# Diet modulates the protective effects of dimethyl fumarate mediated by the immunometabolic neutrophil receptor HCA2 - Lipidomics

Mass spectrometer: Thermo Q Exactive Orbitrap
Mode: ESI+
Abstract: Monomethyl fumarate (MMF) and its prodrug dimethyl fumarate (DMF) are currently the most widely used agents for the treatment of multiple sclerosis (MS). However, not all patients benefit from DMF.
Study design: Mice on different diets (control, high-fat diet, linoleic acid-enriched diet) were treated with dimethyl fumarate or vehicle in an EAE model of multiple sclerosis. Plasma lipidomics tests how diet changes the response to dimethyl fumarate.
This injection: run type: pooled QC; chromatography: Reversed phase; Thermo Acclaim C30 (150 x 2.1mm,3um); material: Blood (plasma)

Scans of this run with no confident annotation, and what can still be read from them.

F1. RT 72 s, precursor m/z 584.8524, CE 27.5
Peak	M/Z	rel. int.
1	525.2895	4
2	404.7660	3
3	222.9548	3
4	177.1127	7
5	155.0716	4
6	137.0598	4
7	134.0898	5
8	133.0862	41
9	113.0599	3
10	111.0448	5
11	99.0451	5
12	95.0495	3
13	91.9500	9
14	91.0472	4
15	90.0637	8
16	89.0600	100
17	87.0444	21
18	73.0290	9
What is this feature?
Low-mass fragments fit 89.0600 C4H9O2+, 87.0444 C4H7O2+, 73.0290 C3H5O2+. Often a marker: 89.0600 (polyethylene glycol unit); isomers are possible.

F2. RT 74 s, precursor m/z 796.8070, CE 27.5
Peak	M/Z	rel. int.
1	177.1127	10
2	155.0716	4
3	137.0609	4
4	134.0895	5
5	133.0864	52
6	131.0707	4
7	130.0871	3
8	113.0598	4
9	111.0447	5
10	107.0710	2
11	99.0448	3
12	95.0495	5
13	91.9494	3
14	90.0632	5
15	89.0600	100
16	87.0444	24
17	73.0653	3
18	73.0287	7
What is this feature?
Low-mass fragments fit 89.0600 C4H9O2+, 87.0444 C4H7O2+, 73.0287 C3H5O2+. Often a marker: 89.0600 (polyethylene glycol unit); isomers are possible.

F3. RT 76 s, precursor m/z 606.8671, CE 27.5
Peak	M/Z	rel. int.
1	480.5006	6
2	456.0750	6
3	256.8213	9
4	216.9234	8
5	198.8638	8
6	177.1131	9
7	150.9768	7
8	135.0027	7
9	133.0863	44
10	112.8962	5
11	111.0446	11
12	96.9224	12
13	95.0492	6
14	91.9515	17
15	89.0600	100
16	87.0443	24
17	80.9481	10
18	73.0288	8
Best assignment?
Low-mass fragments fit 89.0600 C4H9O2+, 87.0443 C4H7O2+, 73.0288 C3H5O2+. Often a marker: 89.0600 (polyethylene glycol unit); isomers are possible.

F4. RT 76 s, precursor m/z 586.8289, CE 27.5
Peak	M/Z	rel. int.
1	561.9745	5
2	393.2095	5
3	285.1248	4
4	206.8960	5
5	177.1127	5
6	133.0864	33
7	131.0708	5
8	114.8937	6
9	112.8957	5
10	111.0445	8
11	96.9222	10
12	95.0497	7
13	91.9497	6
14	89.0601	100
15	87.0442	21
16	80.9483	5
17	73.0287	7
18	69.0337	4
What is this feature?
Low-mass fragments fit 89.0601 C4H9O2+, 87.0442 C4H7O2+, 73.0287 C3H5O2+. Often a marker: 89.0601 (polyethylene glycol unit); isomers are possible. The spectrum may be mixed.

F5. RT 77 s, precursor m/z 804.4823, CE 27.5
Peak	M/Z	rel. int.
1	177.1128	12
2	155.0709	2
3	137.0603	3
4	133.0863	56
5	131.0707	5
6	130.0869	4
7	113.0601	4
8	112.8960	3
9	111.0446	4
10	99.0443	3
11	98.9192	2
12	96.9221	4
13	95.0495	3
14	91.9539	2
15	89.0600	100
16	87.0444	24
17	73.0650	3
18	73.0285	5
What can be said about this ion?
Reads as multiply charged ion. This ion alone may not settle the call. (p = 0.90) The spectrum may be mixed.

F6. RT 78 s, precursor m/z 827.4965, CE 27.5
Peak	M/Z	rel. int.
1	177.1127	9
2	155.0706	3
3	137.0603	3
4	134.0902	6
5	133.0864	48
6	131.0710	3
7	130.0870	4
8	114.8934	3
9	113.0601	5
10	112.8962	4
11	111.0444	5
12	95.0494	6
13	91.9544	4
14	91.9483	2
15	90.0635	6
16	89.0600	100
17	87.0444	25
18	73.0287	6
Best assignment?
Low-mass fragments fit 89.0600 C4H9O2+, 87.0444 C4H7O2+, 73.0287 C3H5O2+. Often a marker: 89.0600 (polyethylene glycol unit); isomers are possible.

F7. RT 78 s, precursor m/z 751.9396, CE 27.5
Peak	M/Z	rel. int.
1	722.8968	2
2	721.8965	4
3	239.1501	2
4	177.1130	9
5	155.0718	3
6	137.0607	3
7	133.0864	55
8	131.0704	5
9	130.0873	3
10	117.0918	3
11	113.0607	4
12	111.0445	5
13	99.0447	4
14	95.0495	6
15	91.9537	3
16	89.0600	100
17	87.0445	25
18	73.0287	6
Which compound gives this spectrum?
Reads as multiply charged ion. This ion alone may not settle the call. (p = 0.90) The spectrum may be mixed.

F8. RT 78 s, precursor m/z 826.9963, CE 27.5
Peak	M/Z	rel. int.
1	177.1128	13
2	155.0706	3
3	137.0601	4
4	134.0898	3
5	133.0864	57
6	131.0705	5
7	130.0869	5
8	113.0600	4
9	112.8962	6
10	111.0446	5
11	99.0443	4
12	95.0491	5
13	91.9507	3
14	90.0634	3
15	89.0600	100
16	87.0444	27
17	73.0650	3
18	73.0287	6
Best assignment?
Low-mass fragments fit 89.0600 C4H9O2+, 87.0444 C4H7O2+, 73.0287 C3H5O2+. Often a marker: 89.0600 (polyethylene glycol unit); isomers are possible. The spectrum may be mixed.

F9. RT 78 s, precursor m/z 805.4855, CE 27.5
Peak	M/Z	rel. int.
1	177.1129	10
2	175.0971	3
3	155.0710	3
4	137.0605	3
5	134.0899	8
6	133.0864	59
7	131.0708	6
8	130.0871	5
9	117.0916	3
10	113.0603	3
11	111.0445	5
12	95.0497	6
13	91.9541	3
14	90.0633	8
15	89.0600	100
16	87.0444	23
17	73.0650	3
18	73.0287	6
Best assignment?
Low-mass fragments fit 89.0600 C4H9O2+, 87.0444 C4H7O2+, 73.0287 C3H5O2+. Often a marker: 89.0600 (polyethylene glycol unit); isomers are possible.

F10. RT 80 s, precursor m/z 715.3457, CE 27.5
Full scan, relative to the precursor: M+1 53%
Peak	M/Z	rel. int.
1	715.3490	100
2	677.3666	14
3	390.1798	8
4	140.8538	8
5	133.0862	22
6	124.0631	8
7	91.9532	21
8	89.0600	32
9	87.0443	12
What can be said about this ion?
Reads as multiply charged ion. This ion alone may not settle the call. (p = 0.90)

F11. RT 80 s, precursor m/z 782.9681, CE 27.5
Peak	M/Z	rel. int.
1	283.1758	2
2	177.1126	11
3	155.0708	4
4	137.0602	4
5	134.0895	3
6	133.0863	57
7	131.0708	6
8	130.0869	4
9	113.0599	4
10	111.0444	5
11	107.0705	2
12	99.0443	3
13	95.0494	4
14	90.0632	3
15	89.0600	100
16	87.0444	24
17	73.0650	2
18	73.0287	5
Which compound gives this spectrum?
Low-mass fragments fit 89.0600 C4H9O2+, 87.0444 C4H7O2+, 73.0287 C3H5O2+. Often a marker: 89.0600 (polyethylene glycol unit); isomers are possible. The spectrum may be mixed.

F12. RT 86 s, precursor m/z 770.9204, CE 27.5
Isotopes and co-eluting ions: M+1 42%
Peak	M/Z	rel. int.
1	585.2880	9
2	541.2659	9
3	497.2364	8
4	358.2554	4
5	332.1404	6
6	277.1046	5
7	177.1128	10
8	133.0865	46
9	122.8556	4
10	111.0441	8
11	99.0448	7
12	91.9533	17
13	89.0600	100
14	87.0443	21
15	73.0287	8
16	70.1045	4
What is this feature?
Low-mass fragments fit 89.0600 C4H9O2+, 87.0443 C4H7O2+, 73.0287 C3H5O2+. Often a marker: 89.0600 (polyethylene glycol unit); isomers are possible.

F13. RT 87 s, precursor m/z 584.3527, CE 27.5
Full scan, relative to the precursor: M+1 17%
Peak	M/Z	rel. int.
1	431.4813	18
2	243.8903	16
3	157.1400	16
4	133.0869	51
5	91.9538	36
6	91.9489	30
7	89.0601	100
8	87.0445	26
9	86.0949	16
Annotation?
Low-mass fragments fit 89.0601 C4H9O2+, 87.0445 C4H7O2+. Often a marker: 89.0601 (polyethylene glycol unit); isomers are possible.

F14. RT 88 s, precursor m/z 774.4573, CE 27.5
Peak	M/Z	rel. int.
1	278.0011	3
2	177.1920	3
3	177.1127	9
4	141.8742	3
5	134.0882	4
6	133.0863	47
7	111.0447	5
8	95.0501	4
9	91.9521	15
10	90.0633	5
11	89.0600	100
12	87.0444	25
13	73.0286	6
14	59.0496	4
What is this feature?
Low-mass fragments fit 89.0600 C4H9O2+, 87.0444 C4H7O2+, 73.0286 C3H5O2+. Often a marker: 89.0600 (polyethylene glycol unit); isomers are possible. The spectrum may be mixed.

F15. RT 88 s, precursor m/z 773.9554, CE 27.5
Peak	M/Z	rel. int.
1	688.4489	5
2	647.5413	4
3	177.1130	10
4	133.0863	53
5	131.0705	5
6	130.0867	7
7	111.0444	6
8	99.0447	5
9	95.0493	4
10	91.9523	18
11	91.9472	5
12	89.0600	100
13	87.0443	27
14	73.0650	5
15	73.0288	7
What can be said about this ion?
Low-mass fragments fit 89.0600 C4H9O2+, 87.0443 C4H7O2+, 73.0288 C3H5O2+. Often a marker: 89.0600 (polyethylene glycol unit); isomers are possible. The spectrum may be mixed.

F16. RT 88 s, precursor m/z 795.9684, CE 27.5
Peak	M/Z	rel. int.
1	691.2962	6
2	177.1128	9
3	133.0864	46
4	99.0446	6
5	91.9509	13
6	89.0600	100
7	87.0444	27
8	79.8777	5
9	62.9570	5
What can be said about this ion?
Low-mass fragments fit 89.0600 C4H9O2+, 87.0444 C4H7O2+. Often a marker: 89.0600 (polyethylene glycol unit); isomers are possible. The spectrum may be mixed.

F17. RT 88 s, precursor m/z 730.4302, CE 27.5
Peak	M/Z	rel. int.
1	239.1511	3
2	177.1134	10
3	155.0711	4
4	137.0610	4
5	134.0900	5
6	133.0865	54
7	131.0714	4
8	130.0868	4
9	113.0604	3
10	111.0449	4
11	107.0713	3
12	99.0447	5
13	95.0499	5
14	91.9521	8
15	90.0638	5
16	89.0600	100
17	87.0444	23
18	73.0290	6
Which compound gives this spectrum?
Low-mass fragments fit 89.0600 C4H9O2+, 87.0444 C4H7O2+, 73.0290 C3H5O2+. Often a marker: 89.0600 (polyethylene glycol unit); isomers are possible.

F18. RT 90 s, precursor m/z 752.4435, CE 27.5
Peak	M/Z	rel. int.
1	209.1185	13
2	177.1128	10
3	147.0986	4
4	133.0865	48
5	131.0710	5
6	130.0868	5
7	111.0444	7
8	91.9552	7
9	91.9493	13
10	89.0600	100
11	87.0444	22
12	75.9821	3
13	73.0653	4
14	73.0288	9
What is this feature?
Low-mass fragments fit 89.0600 C4H9O2+, 87.0444 C4H7O2+, 73.0288 C3H5O2+. Often a marker: 89.0600 (polyethylene glycol unit); isomers are possible. Candidate ion formulas, none certain: C36H66NO15+ (80% of fragment height). The spectrum may be mixed.

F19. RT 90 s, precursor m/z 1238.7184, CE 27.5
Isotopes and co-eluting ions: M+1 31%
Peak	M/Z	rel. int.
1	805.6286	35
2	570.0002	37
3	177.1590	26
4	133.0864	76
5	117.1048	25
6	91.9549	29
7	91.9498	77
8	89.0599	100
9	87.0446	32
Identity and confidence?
Low-mass fragments fit 89.0599 C4H9O2+, 87.0446 C4H7O2+. Often a marker: 89.0599 (polyethylene glycol unit); isomers are possible.

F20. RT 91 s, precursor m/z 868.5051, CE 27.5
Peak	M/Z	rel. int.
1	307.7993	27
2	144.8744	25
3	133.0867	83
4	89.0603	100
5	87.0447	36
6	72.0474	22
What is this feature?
Ion formula probably C45H74NO15+. (p = 0.67).
Fragment ions: 133.0867: C6H13O3+; 89.0603: C4H9O2+; 87.0447: C4H7O2+

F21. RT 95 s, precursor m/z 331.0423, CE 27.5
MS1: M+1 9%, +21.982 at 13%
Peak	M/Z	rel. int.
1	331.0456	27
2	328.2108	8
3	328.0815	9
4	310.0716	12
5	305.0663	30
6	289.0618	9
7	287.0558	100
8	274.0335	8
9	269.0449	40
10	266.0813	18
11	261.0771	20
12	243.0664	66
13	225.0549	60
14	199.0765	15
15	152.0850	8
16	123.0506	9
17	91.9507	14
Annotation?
Candidate ion formulas, none certain: C10H12N4O7P+ (52% of fragment height); C16H11O8+ (48% of fragment height).

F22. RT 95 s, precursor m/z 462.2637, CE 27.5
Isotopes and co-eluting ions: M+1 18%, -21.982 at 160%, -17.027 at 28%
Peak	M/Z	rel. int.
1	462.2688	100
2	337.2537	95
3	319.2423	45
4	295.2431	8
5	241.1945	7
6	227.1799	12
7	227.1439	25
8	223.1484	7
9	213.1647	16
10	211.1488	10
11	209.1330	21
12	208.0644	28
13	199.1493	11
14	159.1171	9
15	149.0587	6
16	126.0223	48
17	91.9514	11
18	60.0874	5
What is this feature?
Ion formula probably C26H40NO4S+. (p = 0.64).
Fragment ions: 462.2688: C26H40NO4S+ precursor; 337.2537: C24H33O+; 319.2423: C24H31+; 295.2431: C22H31+; 241.1945: C18H25+; 227.1799: C17H23+; 227.1439: C16H19O+; 223.1484: C17H19+; 213.1647: C16H21+; 211.1488: C16H19+; 209.1330: C16H17+; 208.0644: C7H14NO4S+; 199.1493: C15H19+; 159.1171: C12H15+; 126.0223: C2H8NO3S+

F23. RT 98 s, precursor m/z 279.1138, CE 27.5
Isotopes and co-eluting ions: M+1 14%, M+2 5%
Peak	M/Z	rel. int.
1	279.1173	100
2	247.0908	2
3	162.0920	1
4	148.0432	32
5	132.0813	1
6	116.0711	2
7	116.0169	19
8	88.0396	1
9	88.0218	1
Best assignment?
Ion formula probably C14H19N2O2S+. (p = 0.74).
Fragment ions: 279.1173: C14H19N2O2S+ precursor; 247.0908: C13H15N2OS+; 148.0432: C5H10NO2S+; 132.0813: C9H10N+; 116.0711: C5H10NO2+; 116.0169: C4H6NOS+; 88.0218: C3H6NS+

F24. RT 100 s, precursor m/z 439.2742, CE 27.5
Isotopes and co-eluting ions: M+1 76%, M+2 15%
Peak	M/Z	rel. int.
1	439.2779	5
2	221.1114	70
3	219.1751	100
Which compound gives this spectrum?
Unknown.

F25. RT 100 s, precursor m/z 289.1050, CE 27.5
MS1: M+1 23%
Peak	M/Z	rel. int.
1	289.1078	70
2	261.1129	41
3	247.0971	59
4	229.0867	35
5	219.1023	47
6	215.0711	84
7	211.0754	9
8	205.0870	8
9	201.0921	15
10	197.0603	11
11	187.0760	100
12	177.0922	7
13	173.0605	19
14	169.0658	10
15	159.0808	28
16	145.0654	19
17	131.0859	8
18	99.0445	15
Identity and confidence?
Ion formula probably C16H17O5+. (p = 0.78).
Fragment ions: 289.1078: C16H17O5+ precursor; 261.1129: C15H17O4+; 247.0971: C14H15O4+; 229.0867: C14H13O3+; 219.1023: C13H15O3+; 215.0711: C13H11O3+; 211.0754: C14H11O2+; 205.0870: C12H13O3+; 201.0921: C13H13O2+; 197.0603: C13H9O2+; 187.0760: C12H11O2+; 177.0922: C11H13O2+; 173.0605: C11H9O2+; 169.0658: C12H9O+; 159.0808: C11H11O+; 145.0654: C10H9O+; 131.0859: C10H11+; 99.0445: C5H7O2+
